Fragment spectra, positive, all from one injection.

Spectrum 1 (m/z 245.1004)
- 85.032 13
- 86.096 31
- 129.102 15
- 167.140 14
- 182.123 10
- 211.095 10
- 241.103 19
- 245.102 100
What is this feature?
Tentatively 3-Isobutyl-1-methylxanthine, CC(C)Cn1c(=O)n(C)c(=O)c2[nH]cnc21 (C10H14N4O2, [M+Na]+). Retention 115 s.

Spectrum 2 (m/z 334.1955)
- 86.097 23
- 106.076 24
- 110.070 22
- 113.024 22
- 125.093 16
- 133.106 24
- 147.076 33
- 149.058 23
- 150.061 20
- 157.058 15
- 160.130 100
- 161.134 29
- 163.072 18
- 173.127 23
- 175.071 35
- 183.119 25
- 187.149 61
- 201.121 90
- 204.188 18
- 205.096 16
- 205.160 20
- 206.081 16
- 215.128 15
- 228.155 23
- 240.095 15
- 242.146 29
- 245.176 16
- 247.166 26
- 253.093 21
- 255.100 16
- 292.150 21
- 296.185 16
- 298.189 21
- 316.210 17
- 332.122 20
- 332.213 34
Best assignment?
The ion is C14H28N3O6+. This scan alone may not settle the call. Retention 158 s.

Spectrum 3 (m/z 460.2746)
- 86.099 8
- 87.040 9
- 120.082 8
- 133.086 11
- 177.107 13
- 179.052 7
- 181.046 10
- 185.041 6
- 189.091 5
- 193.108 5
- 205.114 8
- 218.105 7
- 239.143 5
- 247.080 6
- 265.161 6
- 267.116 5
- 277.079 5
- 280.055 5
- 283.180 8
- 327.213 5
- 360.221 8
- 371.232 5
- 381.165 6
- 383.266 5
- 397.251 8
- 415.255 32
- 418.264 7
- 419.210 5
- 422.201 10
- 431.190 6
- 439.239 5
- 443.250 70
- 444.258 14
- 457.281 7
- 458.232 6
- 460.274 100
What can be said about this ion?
Losses from the precursor: NH3 to 443.250, C2H2O to 418.264, CH3NO to 415.255. Fragments with one fitting formula: 120.082 C8H10N+. No formula scored well. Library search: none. Retention 172 s.

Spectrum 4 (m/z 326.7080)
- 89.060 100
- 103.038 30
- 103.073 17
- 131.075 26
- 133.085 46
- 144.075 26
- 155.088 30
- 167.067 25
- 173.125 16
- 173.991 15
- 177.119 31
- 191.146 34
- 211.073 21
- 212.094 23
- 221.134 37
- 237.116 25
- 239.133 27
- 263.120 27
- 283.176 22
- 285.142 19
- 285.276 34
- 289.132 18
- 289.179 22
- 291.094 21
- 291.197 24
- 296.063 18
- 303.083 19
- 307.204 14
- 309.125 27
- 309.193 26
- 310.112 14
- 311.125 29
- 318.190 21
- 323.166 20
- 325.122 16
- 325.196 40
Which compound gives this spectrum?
Fragments with one fitting formula: 103.038 C4H7O3+, 89.060 C4H9O2+. Commonly read as 89.060 (polyethylene glycol unit), though other structures fit. No formula scored well. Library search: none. Retention 182 s.

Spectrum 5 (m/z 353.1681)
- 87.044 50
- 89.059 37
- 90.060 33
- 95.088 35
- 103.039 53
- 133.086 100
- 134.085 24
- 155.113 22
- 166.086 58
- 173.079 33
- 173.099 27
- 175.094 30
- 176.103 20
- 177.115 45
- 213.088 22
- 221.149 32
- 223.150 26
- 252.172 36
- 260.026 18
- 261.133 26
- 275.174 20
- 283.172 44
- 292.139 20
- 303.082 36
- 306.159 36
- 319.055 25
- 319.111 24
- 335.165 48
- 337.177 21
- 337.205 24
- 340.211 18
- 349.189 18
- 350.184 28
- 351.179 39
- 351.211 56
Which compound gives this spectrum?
Fragments with one fitting formula: 103.039 C4H7O3+, 89.059 C4H9O2+, 87.044 C4H7O2+. Commonly read as 89.059 (polyethylene glycol unit), though other structures fit. No formula scored well. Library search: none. Retention 184 s.

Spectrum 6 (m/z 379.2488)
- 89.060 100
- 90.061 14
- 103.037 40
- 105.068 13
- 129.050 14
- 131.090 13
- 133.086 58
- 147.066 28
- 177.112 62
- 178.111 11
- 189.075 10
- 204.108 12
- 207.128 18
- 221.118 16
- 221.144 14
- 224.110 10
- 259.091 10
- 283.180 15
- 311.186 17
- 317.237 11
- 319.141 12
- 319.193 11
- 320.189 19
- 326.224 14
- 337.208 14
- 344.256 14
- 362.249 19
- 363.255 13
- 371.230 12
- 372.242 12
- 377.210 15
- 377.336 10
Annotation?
Losses from the precursor: C5H8 to 311.186. Fragments with one fitting formula: 89.060 C4H9O2+. Commonly read as 89.060 (polyethylene glycol unit), though other structures fit. No formula scored well. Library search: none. Retention 189 s.

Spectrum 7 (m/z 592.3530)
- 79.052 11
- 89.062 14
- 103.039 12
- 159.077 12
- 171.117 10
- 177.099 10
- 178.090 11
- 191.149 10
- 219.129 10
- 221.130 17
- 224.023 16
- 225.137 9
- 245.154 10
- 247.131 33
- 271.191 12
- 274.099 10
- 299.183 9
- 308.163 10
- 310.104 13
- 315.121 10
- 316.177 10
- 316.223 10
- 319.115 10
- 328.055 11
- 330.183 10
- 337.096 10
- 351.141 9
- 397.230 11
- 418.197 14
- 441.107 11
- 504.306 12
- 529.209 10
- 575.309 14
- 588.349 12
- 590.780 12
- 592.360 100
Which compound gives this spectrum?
Fragments with one fitting formula: 171.117 C13H15+, 103.039 C4H7O3+. No formula scored well. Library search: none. Retention 189 s.

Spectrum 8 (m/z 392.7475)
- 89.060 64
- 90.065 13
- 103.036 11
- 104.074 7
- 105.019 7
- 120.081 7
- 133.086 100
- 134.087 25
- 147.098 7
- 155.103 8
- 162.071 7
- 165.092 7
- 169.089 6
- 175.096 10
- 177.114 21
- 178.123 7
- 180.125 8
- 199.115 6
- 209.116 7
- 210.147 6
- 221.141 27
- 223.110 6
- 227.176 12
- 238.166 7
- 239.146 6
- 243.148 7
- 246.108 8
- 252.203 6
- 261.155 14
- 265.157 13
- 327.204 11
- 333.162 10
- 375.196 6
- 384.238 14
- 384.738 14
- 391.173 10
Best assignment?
Fragments with one fitting formula: 120.081 C8H10N+, 89.060 C4H9O2+. Commonly read as 89.060 (polyethylene glycol unit), though other structures fit. No formula scored well. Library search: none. Retention 192 s.

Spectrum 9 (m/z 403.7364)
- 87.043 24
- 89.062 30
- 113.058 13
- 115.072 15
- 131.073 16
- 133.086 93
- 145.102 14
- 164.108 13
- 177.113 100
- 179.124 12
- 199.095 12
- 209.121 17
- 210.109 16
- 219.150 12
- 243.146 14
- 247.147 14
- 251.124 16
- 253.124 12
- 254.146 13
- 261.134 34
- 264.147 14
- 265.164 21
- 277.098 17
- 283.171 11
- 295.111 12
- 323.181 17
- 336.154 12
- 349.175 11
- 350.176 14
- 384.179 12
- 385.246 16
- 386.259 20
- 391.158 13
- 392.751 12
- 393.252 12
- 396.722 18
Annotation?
Fragments with one fitting formula: 164.108 C10H14NO+, 145.102 C11H13+, 87.043 C4H7O2+. No formula scored well. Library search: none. Retention 192 s.

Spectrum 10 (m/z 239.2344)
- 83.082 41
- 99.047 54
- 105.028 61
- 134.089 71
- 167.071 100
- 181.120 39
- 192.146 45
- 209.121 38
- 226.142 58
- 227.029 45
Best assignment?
Best ion formula, uncertain: C16H31O+. This scan alone may not settle the call. Much of the strong signal is not assigned to this ion. Retention 207 s.

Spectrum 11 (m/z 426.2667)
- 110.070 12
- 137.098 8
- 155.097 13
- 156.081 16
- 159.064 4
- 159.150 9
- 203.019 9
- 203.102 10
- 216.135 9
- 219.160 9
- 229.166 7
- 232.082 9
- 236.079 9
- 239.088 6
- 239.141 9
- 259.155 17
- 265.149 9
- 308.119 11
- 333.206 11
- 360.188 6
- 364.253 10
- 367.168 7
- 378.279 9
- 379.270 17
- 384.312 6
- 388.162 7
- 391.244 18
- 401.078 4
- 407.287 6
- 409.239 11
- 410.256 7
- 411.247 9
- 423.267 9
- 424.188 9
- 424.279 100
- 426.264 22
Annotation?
Losses from the precursor: NH3 to 409.239. Fragments with one fitting formula: 159.150 C8H19N2O+, 156.081 C11H10N+. No formula scored well. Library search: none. Retention 221 s.

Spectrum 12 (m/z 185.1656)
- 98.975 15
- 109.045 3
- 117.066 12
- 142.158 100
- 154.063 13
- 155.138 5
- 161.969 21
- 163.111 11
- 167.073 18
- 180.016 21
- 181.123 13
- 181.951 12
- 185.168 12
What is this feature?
The ion is C10H21N2O+. This scan alone may not settle the call. Much of the strong signal is not assigned to this ion. Retention 248 s.

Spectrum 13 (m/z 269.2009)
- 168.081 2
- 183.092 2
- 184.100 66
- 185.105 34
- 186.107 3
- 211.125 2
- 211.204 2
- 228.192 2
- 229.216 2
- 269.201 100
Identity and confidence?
Tentatively 6PPD, CC(C)CC(C)Nc1ccc(Nc2ccccc2)cc1 (C18H24N2, [M+H]+). Likely class: Organonitrogen compounds. This scan alone may not settle the call. Retention 255 s.
Structure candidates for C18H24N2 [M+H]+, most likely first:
6PPD, CC(C)CC(C)Nc1ccc(Nc2ccccc2)cc1, p=0.57
N-(4-Methylpentan-2-yl)-N-phenylbenzene-1,4-diamine, CC(C)CC(C)N(c1ccccc1)c1ccc(N)cc1, p=0.07
4-N-hexan-2-yl-1-N-phenylbenzene-1,4-diamine, CCCCC(C)Nc1ccc(Nc2ccccc2)cc1, p=0.05
none of these, p=0.31

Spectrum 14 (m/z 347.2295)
- 95.086 10 = C7H11+
- 113.092 16
- 122.025 19
- 150.103 8
- 158.101 10
- 165.129 8
- 173.142 16
- 213.163 8 = C16H21+
- 238.212 11
- 239.226 8
- 241.034 11
- 244.133 18 = C15H18NO2+
- 253.214 9
- 262.065 3
- 268.186 2
- 271.156 13
- 271.222 10
- 280.175 14
- 282.058 10
- 283.167 23 = C19H23O2+ (CH8N2O lost)
- 283.249 11
- 287.200 100 = C19H27O2+ (CH4N2O lost)
- 288.198 22 = C18H26NO2+ (C2H5NO lost)
- 289.127 9
- 289.205 10
- 302.022 6
- 305.175 7
- 306.218 16
- 309.197 11
- 325.215 15
- 329.171 7
- 331.181 7
- 345.157 8
- 345.199 8
- 345.244 3
- 347.230 49 = C20H31N2O3+ precursor
Best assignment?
Best ion formula, uncertain: C20H31N2O3+. This scan alone may not settle the call. Retention 261 s.

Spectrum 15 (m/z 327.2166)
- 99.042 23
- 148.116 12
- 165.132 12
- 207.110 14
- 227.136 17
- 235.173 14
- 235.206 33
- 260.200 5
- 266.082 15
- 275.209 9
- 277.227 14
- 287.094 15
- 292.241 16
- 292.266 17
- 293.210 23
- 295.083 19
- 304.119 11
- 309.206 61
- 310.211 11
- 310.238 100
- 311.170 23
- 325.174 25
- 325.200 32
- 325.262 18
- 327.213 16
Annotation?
Best ion formula, uncertain: C18H31O5+. This scan alone may not settle the call. Much of the strong signal is not assigned to this ion. Retention 288 s.

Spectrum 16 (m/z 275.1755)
- 89.060 5
- 98.024 9 = C4H4NO2+
- 99.024 3
- 102.130 7
- 161.134 4
- 163.017 4
- 174.056 26 = C10H8NO2+
- 175.057 6
- 182.118 100 = C10H16NO2+ (C6H7N lost)
- 182.179 3
- 182.939 2
- 183.124 24
- 184.121 3
- 205.193 3
- 226.251 2
- 228.191 5
- 229.145 3
- 235.165 3
- 238.247 4
- 239.245 3
- 256.314 2
- 257.269 3
- 259.249 2
- 270.969 4
- 272.320 2
- 273.151 4
- 275.176 21 = C16H23N2O2+ precursor
What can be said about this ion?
Likely formula C16H22N2O2 ([M+H]+, ion C16H23N2O2+). Likely class: Benzene and substituted derivatives. This scan alone may not settle the call. Retention 310 s.

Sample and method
Source: Homo sapiens
Mass spectrometer: maXis
Preparation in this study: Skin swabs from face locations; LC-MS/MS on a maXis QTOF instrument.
Sample metadata: material: facial skin swab; treatment: Colgate facial cleanser; time: day 14, 88 hours after use
Study: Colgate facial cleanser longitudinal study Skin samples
Keywords: Facial cleanser, skin, temporal
Accession: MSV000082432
